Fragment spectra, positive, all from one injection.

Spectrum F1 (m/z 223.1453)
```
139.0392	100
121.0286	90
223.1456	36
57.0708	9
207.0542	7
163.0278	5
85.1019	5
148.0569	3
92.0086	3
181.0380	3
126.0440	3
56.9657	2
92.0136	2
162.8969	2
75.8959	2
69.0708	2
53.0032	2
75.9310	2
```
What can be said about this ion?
Fragments with one fitting formula: 121.0286 C7H5O2+, 85.1019 C6H13+. RT = 39.1 min

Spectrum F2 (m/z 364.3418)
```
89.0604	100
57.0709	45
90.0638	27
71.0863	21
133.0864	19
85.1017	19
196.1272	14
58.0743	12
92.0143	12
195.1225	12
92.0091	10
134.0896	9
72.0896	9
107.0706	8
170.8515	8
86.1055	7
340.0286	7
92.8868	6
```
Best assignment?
Fragments with one fitting formula: 133.0864 C6H13O3+, 107.0706 C4H11O3+, 89.0604 C4H9O2+, 85.1017 C6H13+. Commonly read as 133.0864 (polyethylene glycol unit), 89.0604 (polyethylene glycol unit), though other structures fit. RT = 39.5 min

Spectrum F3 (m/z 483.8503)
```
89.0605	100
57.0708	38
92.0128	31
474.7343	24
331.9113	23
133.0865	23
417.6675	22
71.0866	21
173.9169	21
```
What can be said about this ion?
Fragments with one fitting formula: 133.0865 C6H13O3+, 89.0605 C4H9O2+. Commonly read as 133.0865 (polyethylene glycol unit), 89.0605 (polyethylene glycol unit), though other structures fit. RT = 39.9 min

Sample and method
Mass spectrometer: Q Exactive
This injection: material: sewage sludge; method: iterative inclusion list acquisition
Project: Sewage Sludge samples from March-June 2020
